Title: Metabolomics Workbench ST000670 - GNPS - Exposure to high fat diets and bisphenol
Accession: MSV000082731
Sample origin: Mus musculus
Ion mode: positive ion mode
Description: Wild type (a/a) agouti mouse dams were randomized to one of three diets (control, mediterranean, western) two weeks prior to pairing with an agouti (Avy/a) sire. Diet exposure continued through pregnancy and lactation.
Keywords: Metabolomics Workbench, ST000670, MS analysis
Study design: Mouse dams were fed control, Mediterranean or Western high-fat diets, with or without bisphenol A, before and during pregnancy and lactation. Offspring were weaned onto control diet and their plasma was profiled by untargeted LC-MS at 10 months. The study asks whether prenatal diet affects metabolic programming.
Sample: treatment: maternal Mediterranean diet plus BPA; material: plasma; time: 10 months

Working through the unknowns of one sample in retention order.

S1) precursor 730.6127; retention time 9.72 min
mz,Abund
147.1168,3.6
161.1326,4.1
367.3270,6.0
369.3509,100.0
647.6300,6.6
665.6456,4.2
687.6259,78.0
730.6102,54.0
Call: Likely the lipid CE 22:6;O (C49H76O3, [M+NH4]+). This scan alone may not settle the call.
Assigned peaks: 161.1326 C12H17+ | 369.3509 C27H45+ | 730.6102 C49H80NO3+ precursor

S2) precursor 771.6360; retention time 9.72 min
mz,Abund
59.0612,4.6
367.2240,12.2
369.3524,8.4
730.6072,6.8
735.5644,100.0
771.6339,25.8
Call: Tentative composition C44H88N2O6P+. This scan alone may not settle the call. Some main peaks are unassigned, so the spectrum may be mixed.

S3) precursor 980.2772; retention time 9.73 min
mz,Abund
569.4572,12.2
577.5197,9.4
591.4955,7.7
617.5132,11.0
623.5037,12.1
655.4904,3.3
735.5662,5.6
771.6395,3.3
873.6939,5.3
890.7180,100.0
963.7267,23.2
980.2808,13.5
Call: Reads as siloxane background ion. This scan alone may not settle the call.

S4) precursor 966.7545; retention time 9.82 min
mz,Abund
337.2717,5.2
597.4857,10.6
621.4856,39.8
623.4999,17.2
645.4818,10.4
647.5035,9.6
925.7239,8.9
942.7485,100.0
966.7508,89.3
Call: The ion is C63H100NO6+.

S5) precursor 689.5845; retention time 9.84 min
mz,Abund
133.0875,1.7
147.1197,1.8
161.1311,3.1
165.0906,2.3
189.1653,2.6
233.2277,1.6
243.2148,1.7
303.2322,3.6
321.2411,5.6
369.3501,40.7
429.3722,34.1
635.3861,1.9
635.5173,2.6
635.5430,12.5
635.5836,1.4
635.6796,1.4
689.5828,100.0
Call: Likely the lipid CE 20:4;O (C47H76O3, [M+H]+).
Assigned peaks: 161.1311 C12H17+ | 165.0906 C10H13O2+ | 303.2322 C20H31O2+ | 321.2411 C20H33O3+ | 369.3501 C27H45+ | 429.3722 C29H49O2+ | 635.5430 C43H71O3+ | 689.5828 C47H77O3+ precursor

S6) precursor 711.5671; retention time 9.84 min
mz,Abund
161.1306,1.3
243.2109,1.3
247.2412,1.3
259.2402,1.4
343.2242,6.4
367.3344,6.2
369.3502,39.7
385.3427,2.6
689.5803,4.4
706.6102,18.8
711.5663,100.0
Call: Likely the lipid CE 20:4;O (C47H76O3, [M+Na]+).
Assigned peaks: 385.3427 C25H46NaO+ | 711.5663 C47H76NaO3+ precursor

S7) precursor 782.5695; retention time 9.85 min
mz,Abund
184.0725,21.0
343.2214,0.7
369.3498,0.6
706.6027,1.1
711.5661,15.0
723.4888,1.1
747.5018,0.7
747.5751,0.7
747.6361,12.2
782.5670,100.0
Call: C44H81NO8P+; most likely C44H80NO8P as [M+H]+. No structure assigned. Class: Glycerophospholipids.
Assigned peaks: 184.0725 C5H15NO4P+ | 711.5661 C42H80O6P+ | 782.5670 C44H81NO8P+ precursor

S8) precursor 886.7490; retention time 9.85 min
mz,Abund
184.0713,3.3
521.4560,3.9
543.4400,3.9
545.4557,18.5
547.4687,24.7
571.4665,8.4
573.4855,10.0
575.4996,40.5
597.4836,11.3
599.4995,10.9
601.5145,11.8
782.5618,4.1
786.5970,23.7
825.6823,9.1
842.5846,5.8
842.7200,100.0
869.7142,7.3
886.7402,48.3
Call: Tentative composition C55H100NO7+.
Assigned peaks: 545.4557 C35H61O4+ | 547.4687 C35H63O4+ | 573.4855 C37H65O4+ | 575.4996 C37H67O4+ | 597.4836 C39H65O4+ | 599.4995 C39H67O4+ | 601.5145 C39H69O4+ | 842.7200 C53H96NO6+ | 886.7402 C55H100NO7+ precursor

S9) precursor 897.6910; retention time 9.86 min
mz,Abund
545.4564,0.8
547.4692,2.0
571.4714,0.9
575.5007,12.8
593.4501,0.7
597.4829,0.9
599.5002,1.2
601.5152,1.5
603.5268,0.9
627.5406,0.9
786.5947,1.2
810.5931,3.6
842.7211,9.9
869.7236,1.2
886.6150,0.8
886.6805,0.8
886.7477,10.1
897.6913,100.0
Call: Tentative composition C57H94NaO6+. This scan alone may not settle the call.

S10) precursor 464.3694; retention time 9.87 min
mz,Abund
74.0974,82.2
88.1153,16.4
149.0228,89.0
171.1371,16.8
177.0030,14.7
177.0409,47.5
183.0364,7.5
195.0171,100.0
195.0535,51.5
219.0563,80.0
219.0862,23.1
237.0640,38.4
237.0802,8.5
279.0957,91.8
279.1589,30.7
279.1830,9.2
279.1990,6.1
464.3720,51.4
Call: Tentative composition C28H50NO4+. This scan alone may not settle the call.

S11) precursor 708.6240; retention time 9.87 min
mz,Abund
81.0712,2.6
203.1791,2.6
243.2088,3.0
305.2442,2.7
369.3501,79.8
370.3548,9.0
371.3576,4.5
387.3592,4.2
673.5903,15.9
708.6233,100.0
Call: [M+NH4]+ of C47H78O3; a weak lead is CCCc1oc(CCCCCCCCCCC(=O)OC2CCC3(C)C(=CCC4C3CCC3(C)C(C(C)CCCC(C)C)CCC43)C2)c(C)c1C or something close to it. Class: Steroids and steroid derivatives.
Assigned peaks: 369.3501 C27H45+ | 387.3592 C27H47O+ | 673.5903 C47H77O2+ | 708.6233 C47H82NO3+ precursor

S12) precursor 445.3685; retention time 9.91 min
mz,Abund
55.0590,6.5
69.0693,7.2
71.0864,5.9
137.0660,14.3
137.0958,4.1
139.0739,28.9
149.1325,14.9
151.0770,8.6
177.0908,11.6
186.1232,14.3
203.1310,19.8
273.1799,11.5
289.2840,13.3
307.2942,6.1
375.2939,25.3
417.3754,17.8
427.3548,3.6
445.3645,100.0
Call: Tentative composition C29H49O3+. This scan alone may not settle the call.

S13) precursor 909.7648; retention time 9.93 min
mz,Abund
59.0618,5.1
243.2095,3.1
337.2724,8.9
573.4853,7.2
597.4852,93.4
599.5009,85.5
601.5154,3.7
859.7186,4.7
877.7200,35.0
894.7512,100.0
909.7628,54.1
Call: Tentative composition C57H101N2O6+. Another ion of the same compound would help confirm this.
Assigned peaks: 337.2724 C21H37O3+ | 877.7200 C56H95NO6+• | 909.7628 C57H101N2O6+ precursor

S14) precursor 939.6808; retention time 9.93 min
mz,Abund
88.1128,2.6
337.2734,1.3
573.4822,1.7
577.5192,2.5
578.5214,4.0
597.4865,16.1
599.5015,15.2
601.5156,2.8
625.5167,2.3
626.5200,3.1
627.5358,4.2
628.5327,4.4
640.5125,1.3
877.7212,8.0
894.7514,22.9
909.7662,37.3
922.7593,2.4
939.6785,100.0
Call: Tentative composition C59H96KO6+. Another ion of the same compound would help confirm this.

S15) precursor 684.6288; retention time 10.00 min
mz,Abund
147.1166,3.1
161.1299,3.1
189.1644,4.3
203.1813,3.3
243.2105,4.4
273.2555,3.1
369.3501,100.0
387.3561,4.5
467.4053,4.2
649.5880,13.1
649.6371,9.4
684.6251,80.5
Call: C45H82NO3+; most likely C45H78O3 as [M+NH4]+. No structure assigned. Class: Steroids and steroid derivatives.
Assigned peaks: 189.1644 C14H21+ | 243.2105 C18H27+ | 369.3501 C27H45+ | 649.5880 C45H77O2+ | 684.6251 C45H82NO3+ precursor

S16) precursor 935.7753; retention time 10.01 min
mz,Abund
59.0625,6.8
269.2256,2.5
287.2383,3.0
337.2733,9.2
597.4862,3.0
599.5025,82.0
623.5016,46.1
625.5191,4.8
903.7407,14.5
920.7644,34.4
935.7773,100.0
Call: Tentative composition C59H103N2O6+. Another ion of the same compound would help confirm this.
Assigned peaks: 337.2733 C21H37O3+ | 625.5191 C41H69O4+ | 935.7773 C59H103N2O6+ precursor

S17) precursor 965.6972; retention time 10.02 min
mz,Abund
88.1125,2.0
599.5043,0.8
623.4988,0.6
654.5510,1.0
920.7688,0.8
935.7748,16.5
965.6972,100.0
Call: The ion is C61H98KO6+. Another ion of the same compound would help confirm this.

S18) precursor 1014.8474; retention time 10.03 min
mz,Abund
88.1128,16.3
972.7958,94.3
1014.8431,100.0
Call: Tentative composition C66H112NO6+. This scan alone may not settle the call.
Assigned peaks: 972.7958 C63H106NO6+ | 1014.8431 C66H112NO6+ precursor

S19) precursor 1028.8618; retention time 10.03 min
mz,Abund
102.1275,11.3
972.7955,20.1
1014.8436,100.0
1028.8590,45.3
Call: The ion is C67H114NO6+. This scan alone may not settle the call.
Assigned peaks: 972.7955 C63H106NO6+ | 1014.8436 C66H112NO6+ | 1028.8590 C67H114NO6+ precursor

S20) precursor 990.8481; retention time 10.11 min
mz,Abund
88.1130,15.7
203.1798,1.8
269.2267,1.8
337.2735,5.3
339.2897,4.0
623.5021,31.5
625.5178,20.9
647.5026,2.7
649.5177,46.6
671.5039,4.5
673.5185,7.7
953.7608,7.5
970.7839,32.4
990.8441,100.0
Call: Tentative composition C64H112NO6+.
Assigned peaks: 337.2735 C21H37O3+ | 339.2897 C21H39O3+ | 623.5021 C41H67O4+ | 625.5178 C41H69O4+ | 647.5026 C43H67O4+ | 649.5177 C43H69O4+ | 990.8441 C64H112NO6+ precursor

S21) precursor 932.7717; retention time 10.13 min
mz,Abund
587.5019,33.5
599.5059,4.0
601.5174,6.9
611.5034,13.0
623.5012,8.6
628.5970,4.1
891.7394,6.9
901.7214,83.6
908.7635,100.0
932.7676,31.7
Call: Tentative composition C60H102NO6+. Class: Glycerolipids.
Assigned peaks: 587.5019 C38H67O4+ | 601.5174 C39H69O4+ | 611.5034 C40H67O4+ | 623.5012 C41H67O4+ | 891.7394 C58H99O6+ | 901.7214 C59H97O6+ | 932.7676 C60H102NO6+ precursor

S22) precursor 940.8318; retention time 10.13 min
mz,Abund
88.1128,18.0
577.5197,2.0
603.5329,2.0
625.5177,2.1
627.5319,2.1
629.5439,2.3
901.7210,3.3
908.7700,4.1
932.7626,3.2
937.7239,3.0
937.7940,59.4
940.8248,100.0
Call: Tentative composition C60H110NO6+. This scan alone may not settle the call.

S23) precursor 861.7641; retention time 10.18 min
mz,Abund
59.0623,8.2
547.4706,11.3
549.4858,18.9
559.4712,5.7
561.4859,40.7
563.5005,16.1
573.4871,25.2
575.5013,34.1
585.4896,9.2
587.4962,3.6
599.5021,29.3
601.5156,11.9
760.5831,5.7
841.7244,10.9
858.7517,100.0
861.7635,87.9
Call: The ion is C53H101N2O6+. Another ion of the same compound would help confirm this.
Assigned peaks: 599.5021 C34H67N2O6+ | 861.7635 C53H101N2O6+ precursor

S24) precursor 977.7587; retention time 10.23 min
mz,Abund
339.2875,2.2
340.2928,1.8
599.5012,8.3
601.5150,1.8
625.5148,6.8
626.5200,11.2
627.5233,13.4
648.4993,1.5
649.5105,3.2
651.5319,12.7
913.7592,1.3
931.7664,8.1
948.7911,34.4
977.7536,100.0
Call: Tentative composition C65H101O6+.

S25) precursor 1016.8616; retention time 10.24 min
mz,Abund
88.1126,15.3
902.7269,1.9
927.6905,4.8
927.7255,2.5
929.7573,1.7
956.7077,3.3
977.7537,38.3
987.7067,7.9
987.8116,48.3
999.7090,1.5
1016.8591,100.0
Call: Tentative composition C66H114NO6+. This scan alone may not settle the call.
